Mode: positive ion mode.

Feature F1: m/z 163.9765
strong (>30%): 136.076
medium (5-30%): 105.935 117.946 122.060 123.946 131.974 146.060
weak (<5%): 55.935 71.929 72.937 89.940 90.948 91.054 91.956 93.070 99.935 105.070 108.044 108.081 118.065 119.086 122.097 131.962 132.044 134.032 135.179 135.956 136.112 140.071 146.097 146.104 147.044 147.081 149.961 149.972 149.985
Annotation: Likely inorganic or metal-containing ion. This scan alone may not settle the call. (p = 0.78). Eluted at 657 s.

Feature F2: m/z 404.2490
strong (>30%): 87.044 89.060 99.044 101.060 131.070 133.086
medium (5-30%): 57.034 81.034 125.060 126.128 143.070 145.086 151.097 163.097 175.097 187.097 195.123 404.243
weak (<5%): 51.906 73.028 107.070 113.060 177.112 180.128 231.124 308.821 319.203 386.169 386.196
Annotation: Likely formula C16H34O10 ([M+NH4]+, ion C16H38NO10+). (p = 0.83). Eluted at 659 s.
Peaks:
57.034: C3H5O+
73.028: C3H5O2+
81.034: C5H5O+
87.044: C4H7O2+
89.060: C4H9O2+
99.044: C5H7O2+
101.060: C5H9O2+
107.070: C4H11O3+
113.060: C6H9O2+
125.060: C7H9O2+
131.070: C6H11O3+
133.086: C6H13O3+
143.070: C7H11O3+
145.086: C7H13O3+
151.097: C6H15O4+
163.097: C7H15O4+
175.097: C8H15O4+
177.112: C8H17O4+
187.097: C9H15O4+
195.123: C8H19O5+

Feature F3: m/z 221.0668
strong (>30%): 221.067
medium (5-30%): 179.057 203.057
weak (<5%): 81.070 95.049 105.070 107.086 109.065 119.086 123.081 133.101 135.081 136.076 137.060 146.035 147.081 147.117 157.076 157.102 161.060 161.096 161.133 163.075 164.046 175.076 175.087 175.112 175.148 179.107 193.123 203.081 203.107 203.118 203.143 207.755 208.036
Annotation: Likely formula C9H8N4O3 ([M+H]+, ion C9H9N4O3+). (p = 0.79). Eluted at 661 s.
Peaks:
146.035: C7H4N3O+ loss of C2H5NO2
164.046: C7H6N3O2+ loss of C2H3NO
179.057: C7H7N4O2+ loss of C2H2O
203.057: C9H7N4O2+ loss of H2O
221.067: C9H9N4O3+ precursor

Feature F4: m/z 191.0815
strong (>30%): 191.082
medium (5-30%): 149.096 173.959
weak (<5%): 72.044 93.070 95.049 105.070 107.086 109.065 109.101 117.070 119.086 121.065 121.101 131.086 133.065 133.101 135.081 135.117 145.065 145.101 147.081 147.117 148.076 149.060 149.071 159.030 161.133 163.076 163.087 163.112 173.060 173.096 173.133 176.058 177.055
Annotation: Ion formula probably C10H11N2O2+. This ion alone may not settle the call. Eluted at 664 s.

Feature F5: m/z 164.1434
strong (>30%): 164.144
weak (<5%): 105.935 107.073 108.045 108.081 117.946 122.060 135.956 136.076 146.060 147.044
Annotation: Ion formula probably C11H18N+. Eluted at 664 s.

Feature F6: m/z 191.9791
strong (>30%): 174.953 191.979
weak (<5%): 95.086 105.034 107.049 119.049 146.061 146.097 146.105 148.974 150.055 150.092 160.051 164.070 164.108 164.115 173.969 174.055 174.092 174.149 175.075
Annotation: Ion formula probably C7H6Cl2NO+. The selected precursor is its M+2 isotope peak. Eluted at 666 s.

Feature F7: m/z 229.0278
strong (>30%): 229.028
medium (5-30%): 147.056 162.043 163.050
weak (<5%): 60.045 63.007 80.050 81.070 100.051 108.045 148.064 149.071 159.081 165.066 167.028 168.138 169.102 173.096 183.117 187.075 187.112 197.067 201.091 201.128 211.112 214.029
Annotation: Ion formula probably C8H9N2O4S+. (p = 0.51). Eluted at 668 s.
Peaks:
60.045: C2H6NO+
80.050: C5H6N+
108.045: C6H6NO+
147.056: C8H7N2O+ loss of H2O3S
162.043: C8H6N2O2+•
163.050: C8H7N2O2+ loss of H2O2S
229.028: C8H9N2O4S+ precursor

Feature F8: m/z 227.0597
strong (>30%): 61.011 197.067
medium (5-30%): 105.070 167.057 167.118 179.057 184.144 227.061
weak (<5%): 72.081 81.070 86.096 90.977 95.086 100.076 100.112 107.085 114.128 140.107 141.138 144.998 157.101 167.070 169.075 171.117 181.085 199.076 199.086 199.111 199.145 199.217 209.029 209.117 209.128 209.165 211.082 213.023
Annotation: Mass differences fit CH4S to 179.057. Small ions: 105.070 C8H9+. No confident formula. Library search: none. Eluted at 669 s.

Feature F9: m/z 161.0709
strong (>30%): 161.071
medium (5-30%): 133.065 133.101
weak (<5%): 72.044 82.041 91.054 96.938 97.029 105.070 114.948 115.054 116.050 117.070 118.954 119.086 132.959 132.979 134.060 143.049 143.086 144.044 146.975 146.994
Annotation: Ion formula probably C9H9N2O+. Eluted at 672 s.

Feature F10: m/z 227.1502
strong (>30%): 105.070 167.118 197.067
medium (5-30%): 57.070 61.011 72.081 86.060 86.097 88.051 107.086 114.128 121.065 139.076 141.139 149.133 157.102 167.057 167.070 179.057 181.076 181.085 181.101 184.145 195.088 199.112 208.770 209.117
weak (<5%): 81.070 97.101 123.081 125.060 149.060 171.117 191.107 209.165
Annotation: Ion formula probably C10H19N4O2+. This spectrum alone may not be enough to confirm it. (p = 0.82). Eluted at 673 s.
Peaks:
57.070: C4H9+
72.081: C4H10N+
81.070: C6H9+
86.060: C4H8NO+
86.097: C5H12N+
97.101: C7H13+
105.070: C8H9+
107.086: C8H11+
114.128: C7H16N+
121.065: C8H9O+
123.081: C8H11O+
125.060: C7H9O2+
139.076: C8H11O2+ loss of C2H8N4
141.139: C8H17N2+ loss of C2H2N2O2
167.118: C9H15N2O+ loss of CH4N2O
184.145: C9H18N3O+ loss of HNCO

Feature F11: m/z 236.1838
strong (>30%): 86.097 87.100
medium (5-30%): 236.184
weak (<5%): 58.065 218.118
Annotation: Likely formula C14H22N2O ([M+H]+, ion C14H23N2O+). The selected precursor is its M+1 isotope peak. (p = 0.92). Eluted at 680 s.

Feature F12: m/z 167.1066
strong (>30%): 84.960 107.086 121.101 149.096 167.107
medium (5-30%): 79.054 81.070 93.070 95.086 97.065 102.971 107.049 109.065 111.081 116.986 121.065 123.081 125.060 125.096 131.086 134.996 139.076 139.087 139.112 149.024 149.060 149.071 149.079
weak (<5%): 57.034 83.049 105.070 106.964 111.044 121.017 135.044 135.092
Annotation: Composition C10H15O2+; not identified further. (p = 1.00). Eluted at 681 s.
Peaks:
57.034: C3H5O+
79.054: C6H7+ loss of C4H8O2
81.070: C6H9+ loss of C4H6O2
83.049: C5H7O+ loss of C5H8O
93.070: C7H9+ loss of C3H6O2
95.086: C7H11+ loss of C3H4O2
97.065: C6H9O+ loss of C4H6O
105.070: C8H9+ loss of C2H6O2
107.049: C7H7O+ loss of C3H8O
107.086: C8H11+ loss of C2H4O2
109.065: C7H9O+ loss of C3H6O
111.044: C6H7O2+ loss of C4H8
111.081: C7H11O+ loss of C3H4O
121.065: C8H9O+ loss of C2H6O
121.101: C9H13+ loss of CH2O2
123.081: C8H11O+ loss of C2H4O
125.060: C7H9O2+ loss of C3H6
125.096: C8H13O+ loss of C2H2O
131.086: C10H11+ loss of 2 H2O
139.076: C8H11O2+ loss of C2H4
139.112: C9H15O+ loss of CO
149.096: C10H13O+ loss of H2O
167.107: C10H15O2+ precursor

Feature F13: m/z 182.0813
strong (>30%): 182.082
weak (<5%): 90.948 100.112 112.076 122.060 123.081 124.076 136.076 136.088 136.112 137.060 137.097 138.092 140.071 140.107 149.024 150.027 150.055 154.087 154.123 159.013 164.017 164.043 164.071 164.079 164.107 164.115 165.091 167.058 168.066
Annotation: Likely formula C9H11NO3 ([M+H]+, ion C9H12NO3+). Eluted at 682 s.

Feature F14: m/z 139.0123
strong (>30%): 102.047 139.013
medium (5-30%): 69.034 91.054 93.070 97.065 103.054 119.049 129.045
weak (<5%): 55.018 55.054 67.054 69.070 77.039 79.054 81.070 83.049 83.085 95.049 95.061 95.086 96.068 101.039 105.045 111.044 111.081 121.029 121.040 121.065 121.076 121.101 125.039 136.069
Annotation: No confident formula. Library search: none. Eluted at 691 s.

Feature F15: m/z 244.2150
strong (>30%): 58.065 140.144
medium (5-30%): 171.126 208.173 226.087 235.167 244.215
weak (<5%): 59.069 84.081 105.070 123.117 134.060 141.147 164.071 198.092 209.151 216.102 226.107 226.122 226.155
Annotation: No confident formula. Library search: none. Eluted at 693 s.

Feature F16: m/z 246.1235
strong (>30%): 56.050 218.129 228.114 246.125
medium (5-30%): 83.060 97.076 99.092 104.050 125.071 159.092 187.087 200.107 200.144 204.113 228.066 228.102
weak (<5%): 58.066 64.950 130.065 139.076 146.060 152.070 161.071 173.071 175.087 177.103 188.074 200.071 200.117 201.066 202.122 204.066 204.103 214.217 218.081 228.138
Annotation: [M+H]+ of C13H15N3O2; best candidate, uncertain: 4-Acetamidoantipyrine, CC(=O)Nc1c(C)n(C)n(-c2ccccc2)c1=O. Likely class: Azoles. (p = 0.58). Eluted at 693 s.
Candidates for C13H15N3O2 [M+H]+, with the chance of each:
0.58 4-Acetamidoantipyrine, CC(=O)Nc1c(C)n(C)n(-c2ccccc2)c1=O
0.04 Cc1c(N(C)C=O)c(=O)n(-c2ccccc2)n1C
0.38 none of these
Peaks:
56.050: C3H6N+
83.060: C4H7N2+
97.076: C5H9N2+
99.092: C5H11N2+
104.050: C7H6N+
125.071: C6H9N2O+
159.092: C10H11N2+ loss of C3H5NO2
187.087: C11H11N2O+ loss of C2H5NO
201.066: C11H9N2O2+ loss of C2H7N
204.113: C11H14N3O+ loss of C2H2O
218.129: C12H16N3O+ loss of CO
228.114: C13H14N3O+ loss of H2O
246.125: C13H16N3O2+ precursor

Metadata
Mass spectrometer: Q Exactive HF
Study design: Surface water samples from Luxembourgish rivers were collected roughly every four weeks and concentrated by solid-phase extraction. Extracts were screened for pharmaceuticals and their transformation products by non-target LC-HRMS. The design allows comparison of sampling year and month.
Method: LC-HRMS Q Exactive HF, positive mode
Setting: river, Luxembourg monitoring
Extract: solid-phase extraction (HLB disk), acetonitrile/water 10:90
Material: river surface water
Study: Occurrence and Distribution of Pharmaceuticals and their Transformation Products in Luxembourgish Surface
